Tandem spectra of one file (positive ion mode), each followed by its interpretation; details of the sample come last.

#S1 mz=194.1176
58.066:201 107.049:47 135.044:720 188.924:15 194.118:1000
[M]+ of C11H16NO2; best candidate, uncertain: (4-carboxyphenyl)methyl-trimethylazanium, C[N+](C)(C)Cc1ccc(C(=O)O)cc1. (p = 0.58). It comes off at 1.7 min.
Annotated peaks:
- 58.066 C3H8N+
- 107.049 C7H7O+
- 135.044 C8H7O2+
- 194.118 precursor
Structure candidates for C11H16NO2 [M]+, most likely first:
- (4-carboxyphenyl)methyl-trimethylazanium, C[N+](C)(C)Cc1ccc(C(=O)O)cc1: 58%
- (3-carboxyphenyl)methyl-trimethylazanium, C[N+](C)(C)Cc1cccc(C(=O)O)c1: 6%
- something else: 36%

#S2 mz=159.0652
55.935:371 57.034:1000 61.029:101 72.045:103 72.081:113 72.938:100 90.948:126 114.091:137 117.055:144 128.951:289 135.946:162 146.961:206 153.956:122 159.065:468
Best ion formula, uncertain: C7H11O4+. It comes off at 1.7 min.

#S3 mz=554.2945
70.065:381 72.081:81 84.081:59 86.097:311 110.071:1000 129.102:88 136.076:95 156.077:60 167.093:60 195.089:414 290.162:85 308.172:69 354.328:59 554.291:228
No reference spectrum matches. Ranked ion formulas (unconfirmed): C27H41N5NaO6+ (score 0.10, explains 93%). Low-mass fragments fit 167.093 C7H11N4O+, 156.077 C6H10N3O2+, 136.076 C8H10NO+, 110.071 C5H8N3+, 86.097 C5H12N+, 84.081 C5H10N+, 72.081 C4H10N+, 70.065 C4H8N+. Often a marker: 110.071 (histidine immonium), 86.097 (leucine or isoleucine immonium), 70.065 (proline immonium); isomers are possible. It comes off at 2.1 min.

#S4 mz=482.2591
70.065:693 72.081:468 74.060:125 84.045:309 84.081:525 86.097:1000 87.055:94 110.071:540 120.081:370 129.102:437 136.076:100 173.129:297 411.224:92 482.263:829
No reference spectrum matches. No confident formula. Low-mass fragments fit 173.129 C8H17N2O2+, 136.076 C8H10NO+, 120.081 C8H10N+, 110.071 C5H8N3+, 87.055 C3H7N2O+, 86.097 C5H12N+, 84.081 C5H10N+, 84.045 C4H6NO+, 74.060 C3H8NO+, 72.081 C4H10N+, 70.065 C4H8N+. Often a marker: 120.081 (phenylalanine immonium), 110.071 (histidine immonium), 86.097 (leucine or isoleucine immonium); isomers are possible. It comes off at 2.1 min.

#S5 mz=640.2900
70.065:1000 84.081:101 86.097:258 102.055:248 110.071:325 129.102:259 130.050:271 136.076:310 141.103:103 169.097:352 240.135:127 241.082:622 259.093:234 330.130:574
Best ion formula, uncertain: C25H43N7NaO11+. Another ion of the same compound would help confirm this. (p = 0.72). It comes off at 2.2 min.
Annotated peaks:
- 70.065 C4H8N+
- 84.081 C5H10N+
- 86.097 C5H12N+
- 102.055 C4H8NO2+
- 110.071 C5H8N3+
- 130.050 C5H8NO3+
- 136.076 C8H10NO+
- 141.103 C7H13N2O+
- 169.097 C8H13N2O2+

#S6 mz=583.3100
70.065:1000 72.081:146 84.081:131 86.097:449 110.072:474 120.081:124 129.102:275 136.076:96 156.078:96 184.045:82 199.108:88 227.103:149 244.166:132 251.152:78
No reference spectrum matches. Ranked ion formulas (unconfirmed): C29H44N4NaO7+ (score 0.09, explains 87%). Low-mass fragments fit 136.076 C8H10NO+, 120.081 C8H10N+, 110.072 C5H8N3+, 86.097 C5H12N+, 84.081 C5H10N+, 72.081 C4H10N+, 70.065 C4H8N+. Often a marker: 110.072 (histidine immonium), 86.097 (leucine or isoleucine immonium), 70.065 (proline immonium); isomers are possible. It comes off at 2.1 min.

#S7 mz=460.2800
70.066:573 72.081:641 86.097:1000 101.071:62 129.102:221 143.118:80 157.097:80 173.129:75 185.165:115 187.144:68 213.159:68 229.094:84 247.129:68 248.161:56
Best ion formula, uncertain: C23H43NO6P+. This spectrum alone may not be enough to confirm it. (p = 0.57). It comes off at 1.8 min.
Annotated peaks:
- 70.066 C4H8N+
- 72.081 C4H10N+
- 86.097 C5H12N+

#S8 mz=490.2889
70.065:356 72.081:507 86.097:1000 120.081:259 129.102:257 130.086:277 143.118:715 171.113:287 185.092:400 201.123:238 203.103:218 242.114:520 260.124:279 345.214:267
Likely formula C21H39N5O8 ([M+H]+, ion C21H40N5O8+). (p = 0.89). It comes off at 2.0 min.
Annotated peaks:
- 70.065 C4H8N+
- 72.081 C4H10N+
- 86.097 C5H12N+
- 120.081 C8H10N+
- 130.086 C6H12NO2+
- 143.118 C7H15N2O+
- 171.113 C8H15N2O2+
- 185.092 C8H13N2O3+
- 201.123 C9H17N2O3+
- 203.103 C8H15N2O4+
- 242.114 C10H16N3O4+
- 260.124 C10H18N3O5+
- 345.214 C15H29N4O5+

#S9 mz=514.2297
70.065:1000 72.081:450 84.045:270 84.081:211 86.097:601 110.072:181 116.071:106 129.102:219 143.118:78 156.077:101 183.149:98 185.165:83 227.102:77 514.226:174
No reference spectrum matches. Ranked ion formulas (unconfirmed): C25H32N5O7+ (score 0.12, explains 91%). Low-mass fragments fit 156.077 C6H10N3O2+, 143.118 C7H15N2O+, 116.071 C5H10NO2+, 110.072 C5H8N3+, 86.097 C5H12N+, 84.081 C5H10N+, 84.045 C4H6NO+, 72.081 C4H10N+, 70.065 C4H8N+. Often a marker: 110.072 (histidine immonium), 86.097 (leucine or isoleucine immonium), 84.081 (lysine or pipecolate immonium); isomers are possible. It comes off at 2.0 min.

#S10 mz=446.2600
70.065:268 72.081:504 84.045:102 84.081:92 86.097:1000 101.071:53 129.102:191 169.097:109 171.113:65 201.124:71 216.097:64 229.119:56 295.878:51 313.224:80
Likely formula C19H35N5O7 ([M+H]+, ion C19H36N5O7+). A better scan would help confirm this. (p = 0.89). It comes off at 1.8 min.
Annotated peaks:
- 70.065 C4H8N+
- 72.081 C4H10N+
- 84.045 C4H6NO+
- 84.081 C5H10N+
- 86.097 C5H12N+
- 101.071 C4H9N2O+
- 169.097 C8H13N2O2+
- 171.113 C8H15N2O2+
- 201.124 C9H17N2O3+
- 216.097 C8H14N3O4+
- 229.119 C10H17N2O4+
- 313.224 C15H29N4O3+
Structure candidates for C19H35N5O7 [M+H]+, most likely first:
- CC(C)CC(NC(=O)C(CO)NC(=O)C(CCC(N)=O)NC(=O)C(N)C(C)C)C(=O)O (in silico): 8%
- CCC(C)C(NC(=O)C(CO)NC(=O)C(CCC(N)=O)NC(=O)C(N)C(C)C)C(=O)O (in silico): 4%
- something else: 88%

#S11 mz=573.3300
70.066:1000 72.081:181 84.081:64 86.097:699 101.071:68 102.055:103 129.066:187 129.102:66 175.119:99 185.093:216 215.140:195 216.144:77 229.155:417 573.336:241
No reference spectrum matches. No confident formula. Low-mass fragments fit 129.066 C5H9N2O2+, 102.055 C4H8NO2+, 101.071 C4H9N2O+, 86.097 C5H12N+, 84.081 C5H10N+, 72.081 C4H10N+, 70.066 C4H8N+. Often a marker: 86.097 (leucine or isoleucine immonium), 70.066 (proline immonium); isomers are possible. It comes off at 1.9 min.

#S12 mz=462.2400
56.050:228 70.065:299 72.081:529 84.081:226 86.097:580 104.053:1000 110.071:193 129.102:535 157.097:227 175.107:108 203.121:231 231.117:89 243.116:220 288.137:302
Best ion formula, uncertain: C19H36N5O6S+. (p = 0.53). It comes off at 1.9 min.
Annotated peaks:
- 56.050 C3H6N+
- 70.065 C4H8N+
- 72.081 C4H10N+
- 84.081 C5H10N+
- 86.097 C5H12N+
- 104.053 C4H10NS+
- 110.071 C5H8N3+
- 157.097 C7H13N2O2+
- 203.121 C9H19N2OS+
- 288.137 C12H22N3O3S+

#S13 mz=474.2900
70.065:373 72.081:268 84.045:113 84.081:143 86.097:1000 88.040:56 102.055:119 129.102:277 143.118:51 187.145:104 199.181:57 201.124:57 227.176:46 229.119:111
Best ion formula, uncertain: C21H40N5O7+. (p = 0.89). It comes off at 2.0 min.
Annotated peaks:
- 70.065 C4H8N+
- 72.081 C4H10N+
- 84.045 C4H6NO+
- 84.081 C5H10N+
- 86.097 C5H12N+
- 88.040 C3H6NO2+
- 102.055 C4H8NO2+
- 143.118 C7H15N2O+
- 187.145 C9H19N2O2+
- 199.181 C11H23N2O+
- 201.124 C9H17N2O3+
- 227.176 C12H23N2O2+
- 229.119 C10H17N2O4+

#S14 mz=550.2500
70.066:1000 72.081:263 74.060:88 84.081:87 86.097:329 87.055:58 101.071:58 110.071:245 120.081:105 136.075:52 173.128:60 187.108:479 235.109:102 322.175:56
Likely formula C25H35N5O9 ([M+H]+, ion C25H36N5O9+). Likely class: Polypeptides. (p = 0.89). It comes off at 2.1 min.
Annotated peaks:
- 70.066 C4H8N+
- 72.081 C4H10N+
- 74.060 C3H8NO+
- 84.081 C5H10N+
- 86.097 C5H12N+
- 87.055 C3H7N2O+
- 101.071 C4H9N2O+
- 110.071 C5H8N3+
- 120.081 C8H10N+
- 136.075 C8H10NO+
- 187.108 C8H15N2O3+
- 235.109 C12H15N2O3+
Structure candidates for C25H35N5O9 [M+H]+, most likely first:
- CC(NC(=O)C1CCCN1C(=O)C(NC(=O)C(Cc1ccccc1)NC(=O)C(N)CC(=O)O)C(C)O)C(=O)O (in silico): 19%
- something else: 81%

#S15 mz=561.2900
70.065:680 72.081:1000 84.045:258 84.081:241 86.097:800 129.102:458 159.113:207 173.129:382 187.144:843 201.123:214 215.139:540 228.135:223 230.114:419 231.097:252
Best ion formula, uncertain: C23H41N6O10+. Another ion of the same compound would help confirm this. (p = 0.61). It comes off at 2.0 min.
Annotated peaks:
- 70.065 C4H8N+
- 72.081 C4H10N+
- 84.045 C4H6NO+
- 84.081 C5H10N+
- 86.097 C5H12N+
- 159.113 C7H15N2O2+
- 173.129 C8H17N2O2+
- 187.144 C9H19N2O2+
- 201.123 C9H17N2O3+
- 215.139 C10H19N2O3+
- 228.135 C10H18N3O3+
- 230.114 C9H16N3O4+
- 231.097 C9H15N2O5+

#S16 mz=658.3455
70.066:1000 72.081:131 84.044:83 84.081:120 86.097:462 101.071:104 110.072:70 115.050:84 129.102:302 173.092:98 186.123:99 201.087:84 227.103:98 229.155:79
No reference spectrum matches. No confident formula. Low-mass fragments fit 173.092 C7H13N2O3+, 115.050 C4H7N2O2+, 101.071 C4H9N2O+, 86.097 C5H12N+, 84.081 C5H10N+, 84.044 C4H6NO+, 72.081 C4H10N+, 70.066 C4H8N+. Often a marker: 86.097 (leucine or isoleucine immonium), 70.066 (proline immonium); isomers are possible. It comes off at 2.1 min.

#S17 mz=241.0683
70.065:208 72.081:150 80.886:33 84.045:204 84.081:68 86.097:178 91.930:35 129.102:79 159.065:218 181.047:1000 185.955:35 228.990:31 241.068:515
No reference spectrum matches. No confident formula. Mass differences fit C2H4O2 to 181.047. Low-mass fragments fit 159.065 C7H11O4+, 84.045 C4H6NO+, 70.065 C4H8N+. Often a marker: 84.045 (glutamate or glutamine fragment), 70.065 (proline immonium); isomers are possible. It comes off at 2.1 min.

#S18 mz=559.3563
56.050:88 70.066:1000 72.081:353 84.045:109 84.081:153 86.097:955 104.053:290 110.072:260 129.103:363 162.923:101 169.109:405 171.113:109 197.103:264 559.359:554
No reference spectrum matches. No confident formula. Low-mass fragments fit 171.113 C8H15N2O2+, 169.109 C7H13N4O+, 110.072 C5H8N3+, 86.097 C5H12N+, 84.081 C5H10N+, 84.045 C4H6NO+, 72.081 C4H10N+, 70.066 C4H8N+, 56.050 C3H6N+. Often a marker: 110.072 (histidine immonium), 86.097 (leucine or isoleucine immonium), 84.081 (lysine or pipecolate immonium); isomers are possible. It comes off at 2.0 min.

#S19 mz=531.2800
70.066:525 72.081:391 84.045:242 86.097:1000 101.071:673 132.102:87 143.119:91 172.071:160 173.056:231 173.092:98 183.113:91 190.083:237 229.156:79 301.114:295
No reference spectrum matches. No confident formula. Low-mass fragments fit 173.092 C7H13N2O3+, 173.056 C6H9N2O4+, 172.071 C6H10N3O3+, 132.102 C6H14NO2+, 101.071 C4H9N2O+, 86.097 C5H12N+, 84.045 C4H6NO+, 72.081 C4H10N+, 70.066 C4H8N+. Often a marker: 86.097 (leucine or isoleucine immonium), 84.045 (glutamate or glutamine fragment), 70.066 (proline immonium); isomers are possible. It comes off at 1.9 min.

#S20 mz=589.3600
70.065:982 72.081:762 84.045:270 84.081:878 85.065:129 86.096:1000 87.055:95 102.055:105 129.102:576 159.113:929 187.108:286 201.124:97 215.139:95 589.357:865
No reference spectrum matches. Ranked ion formulas (unconfirmed): C31H49N4O7+ (score 0.26, explains 97%). Low-mass fragments fit 159.113 C7H15N2O2+, 102.055 C4H8NO2+, 87.055 C3H7N2O+, 86.096 C5H12N+, 85.065 C5H9O+, 84.081 C5H10N+, 84.045 C4H6NO+, 72.081 C4H10N+, 70.065 C4H8N+. Often a marker: 86.096 (leucine or isoleucine immonium), 84.081 (lysine or pipecolate immonium), 84.045 (glutamate or glutamine fragment); isomers are possible. It comes off at 2.1 min.

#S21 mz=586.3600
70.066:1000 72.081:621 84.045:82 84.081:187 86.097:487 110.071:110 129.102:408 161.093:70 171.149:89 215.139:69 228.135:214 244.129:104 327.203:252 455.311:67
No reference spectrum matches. Ranked ion formulas (unconfirmed): C31H48N5O6+ (score 0.11, explains 97%). Low-mass fragments fit 161.093 C6H13N2O3+, 110.071 C5H8N3+, 86.097 C5H12N+, 84.081 C5H10N+, 84.045 C4H6NO+, 72.081 C4H10N+, 70.066 C4H8N+. Often a marker: 86.097 (leucine or isoleucine immonium), 84.081 (lysine or pipecolate immonium), 70.066 (proline immonium); isomers are possible. It comes off at 2.1 min.

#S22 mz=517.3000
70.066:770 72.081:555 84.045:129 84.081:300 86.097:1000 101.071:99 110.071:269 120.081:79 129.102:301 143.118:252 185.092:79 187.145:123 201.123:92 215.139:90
Best ion formula, uncertain: C22H41N6O8+. A better scan would help confirm this. (p = 0.68). It comes off at 2.1 min.
Annotated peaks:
- 70.066 C4H8N+
- 72.081 C4H10N+
- 84.045 C4H6NO+
- 84.081 C5H10N+
- 86.097 C5H12N+
- 101.071 C4H9N2O+
- 110.071 C5H8N3+
- 120.081 C8H10N+
- 143.118 C7H15N2O+
- 185.092 C8H13N2O3+
- 187.145 C9H19N2O2+
- 201.123 C9H17N2O3+
- 215.139 C10H19N2O3+

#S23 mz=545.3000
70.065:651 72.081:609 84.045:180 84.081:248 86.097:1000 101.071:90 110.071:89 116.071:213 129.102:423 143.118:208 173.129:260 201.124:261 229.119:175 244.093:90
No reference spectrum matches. Ranked ion formulas (unconfirmed): C25H45N4O7S+ (score 0.30, explains 100%). Low-mass fragments fit 173.129 C8H17N2O2+, 143.118 C7H15N2O+, 116.071 C5H10NO2+, 110.071 C5H8N3+, 101.071 C4H9N2O+, 86.097 C5H12N+, 84.081 C5H10N+, 84.045 C4H6NO+, 72.081 C4H10N+, 70.065 C4H8N+. Often a marker: 86.097 (leucine or isoleucine immonium), 84.081 (lysine or pipecolate immonium), 84.045 (glutamate or glutamine fragment); isomers are possible. It comes off at 2.1 min.

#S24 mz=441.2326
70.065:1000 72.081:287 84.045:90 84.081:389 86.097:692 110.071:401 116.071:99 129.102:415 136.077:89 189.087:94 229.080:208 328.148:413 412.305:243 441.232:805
Best ion formula, uncertain: C18H34N4NaO7+. (p = 0.51). It comes off at 2.0 min.
Annotated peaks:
- 70.065 C4H8N+
- 72.081 C4H10N+
- 84.045 C4H6NO+
- 84.081 C5H10N+
- 86.097 C5H12N+
- 110.071 C5H8N3+
- 116.071 C5H10NO2+
- 136.077 C8H10NO+
- 189.087 C7H13N2O4+
- 229.080 C7H14N2NaO5+
- 328.148 C12H23N3NaO6+
- 441.232 precursor

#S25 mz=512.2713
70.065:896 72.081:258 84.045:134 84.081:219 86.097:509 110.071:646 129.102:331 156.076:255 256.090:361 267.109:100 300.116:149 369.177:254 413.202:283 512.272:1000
Best ion formula, uncertain: C21H39N5NaO8+. (p = 0.69). It comes off at 2.0 min.
Annotated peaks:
- 70.065 C4H8N+
- 72.081 C4H10N+
- 84.045 C4H6NO+
- 84.081 C5H10N+
- 86.097 C5H12N+
- 110.071 C5H8N3+
- 156.076 C6H10N3O2+
- 256.090 C8H15N3NaO5+
- 267.109 C11H15N4O4+
- 369.177 C16H25N4O6+
- 413.202 C16H30N4NaO7+
- 512.272 precursor

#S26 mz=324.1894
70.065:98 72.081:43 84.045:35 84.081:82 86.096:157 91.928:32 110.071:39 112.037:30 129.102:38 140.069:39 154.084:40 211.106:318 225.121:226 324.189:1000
Likely formula C14H27N3O4 ([M+Na]+, ion C14H27N3NaO4+). (p = 0.79). It comes off at 2.0 min.
Annotated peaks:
- 70.065 C4H8N+
- 72.081 C4H10N+
- 84.045 C4H6NO+
- 84.081 C5H10N+
- 86.096 C5H12N+
- 110.071 C5H8N3+
- 112.037 C3H7NNaO2+
- 140.069 C5H11NNaO2+
- 154.084 C6H13NNaO2+
- 211.106 C8H16N2NaO3+
- 225.121 C9H18N2NaO3+
- 324.189 precursor

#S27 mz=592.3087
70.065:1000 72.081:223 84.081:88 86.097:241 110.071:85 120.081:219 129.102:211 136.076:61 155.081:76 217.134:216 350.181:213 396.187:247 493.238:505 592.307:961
Best ion formula, uncertain: C25H43N7NaO8+. Another ion of the same compound would help confirm this. (p = 0.68). It comes off at 2.2 min.
Annotated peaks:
- 70.065 C4H8N+
- 72.081 C4H10N+
- 84.081 C5H10N+
- 86.097 C5H12N+
- 110.071 C5H8N3+
- 120.081 C8H10N+
- 136.076 C8H10NO+
- 155.081 C7H11N2O2+
- 217.134 C13H17N2O+
- 493.238 C20H34N6NaO7+
- 592.307 precursor

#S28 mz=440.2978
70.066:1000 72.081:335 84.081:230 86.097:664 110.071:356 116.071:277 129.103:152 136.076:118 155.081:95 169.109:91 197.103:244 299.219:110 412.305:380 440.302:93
Best ion formula, uncertain: C20H38N7O4+. Another ion of the same compound would help confirm this. (p = 0.69). It comes off at 1.9 min.
Annotated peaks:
- 70.066 C4H8N+
- 72.081 C4H10N+
- 84.081 C5H10N+
- 86.097 C5H12N+
- 110.071 C5H8N3+
- 116.071 C5H10NO2+
- 136.076 C8H10NO+
- 155.081 C7H11N2O2+
- 169.109 C7H13N4O+
- 197.103 C8H13N4O2+
- 299.219 C13H27N6O2+
- 412.305 C19H38N7O3+
- 440.302 precursor

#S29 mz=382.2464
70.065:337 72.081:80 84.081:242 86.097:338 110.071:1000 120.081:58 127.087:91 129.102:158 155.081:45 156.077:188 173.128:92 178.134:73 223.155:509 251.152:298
Tentatively CCC(C)C(NC(=O)C(Cc1cnc[nH]1)NC(=O)C(N)CC(C)C)C(=O)O or a related isomer (C18H31N5O4, [M+H]+). Likely class: Polypeptides. (p = 0.52). It comes off at 1.7 min.
Annotated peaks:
- 70.065 C4H8N+
- 72.081 C4H10N+
- 84.081 C5H10N+
- 86.097 C5H12N+
- 110.071 C5H8N3+
- 120.081 C8H10N+
- 127.087 C6H11N2O+
- 155.081 C7H11N2O2+
- 156.077 C6H10N3O2+
- 173.128 C8H17N2O2+
- 178.134 C10H16N3+
- 223.155 C11H19N4O+
- 251.152 C14H21NO3+•

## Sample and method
Source: Mus musculus
MS platform: Q Exactive
Method: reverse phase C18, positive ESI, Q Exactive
Extract: methanol-water (1:1)
Project: ABX 3D Mouse Plates 1-16
Tags: 3DMouse
